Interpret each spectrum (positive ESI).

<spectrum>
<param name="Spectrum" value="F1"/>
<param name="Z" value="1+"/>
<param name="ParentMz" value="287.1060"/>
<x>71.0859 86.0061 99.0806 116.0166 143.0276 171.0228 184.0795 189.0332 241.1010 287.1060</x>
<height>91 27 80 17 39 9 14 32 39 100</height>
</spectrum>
Likely formula C12H18N2O4S ([M+H]+, ion C12H19N2O4S+). Confidence 0.74. Elutes at 11.4 min.
Candidates for C12H18N2O4S [M+H]+, with the chance of each: CCCCCC(=O)C1=NC(C(=O)NCC(=O)O)CS1 (in silico), p=12%; none of these, p=88%
Assigned peaks: 71.0859 C5H11+; 86.0061 C3H4NS+; 99.0806 C6H11O+ (loss of C6H8N2O3S); 116.0166 C4H6NOS+ (loss of C8H13NO3); 143.0276 C5H7N2OS+ (loss of C7H12O3); 171.0228 C6H7N2O2S+ (loss of C6H12O2); 184.0795 C9H14NOS+ (loss of C3H5NO3); 189.0332 C6H9N2O3S+ (loss of C6H10O); 241.1010 C11H17N2O2S+ (loss of CH2O2); 287.1060 C12H19N2O4S+ (precursor)

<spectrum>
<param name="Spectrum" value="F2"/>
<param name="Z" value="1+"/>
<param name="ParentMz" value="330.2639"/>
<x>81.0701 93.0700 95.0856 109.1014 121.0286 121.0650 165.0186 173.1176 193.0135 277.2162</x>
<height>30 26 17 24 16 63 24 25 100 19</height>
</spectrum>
Likely formula C18H32O4 ([M+NH4]+, ion C18H36NO4+). Confidence 0.94. Elutes at 11.4 min.
Assigned peaks: 81.0701 C6H9+; 93.0700 C7H9+; 95.0856 C7H11+; 109.1014 C8H13+; 121.0286 C7H5O2+; 121.0650 C8H9O+; 173.1176 C9H17O3+ (loss of C9H19NO); 277.2162 C18H29O2+ (loss of 2 H2O + NH3)

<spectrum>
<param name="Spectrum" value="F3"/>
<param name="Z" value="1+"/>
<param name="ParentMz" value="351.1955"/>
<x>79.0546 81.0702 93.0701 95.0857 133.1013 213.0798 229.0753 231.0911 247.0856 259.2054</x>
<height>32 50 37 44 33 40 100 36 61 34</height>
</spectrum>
Low-mass fragments fit 133.1013 C10H13+, 95.0857 C7H11+, 93.0701 C7H9+, 81.0702 C6H9+, 79.0546 C6H7+. Formula: undetermined. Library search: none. Elutes at 11.4 min.

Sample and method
Source: Solanum lycopersicum
Instrument: Q Exactive
Material: Skin
Extract: methanol-water (1:1)
Method: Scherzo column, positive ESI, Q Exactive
Title: Tomato Endophyte Positive Mode
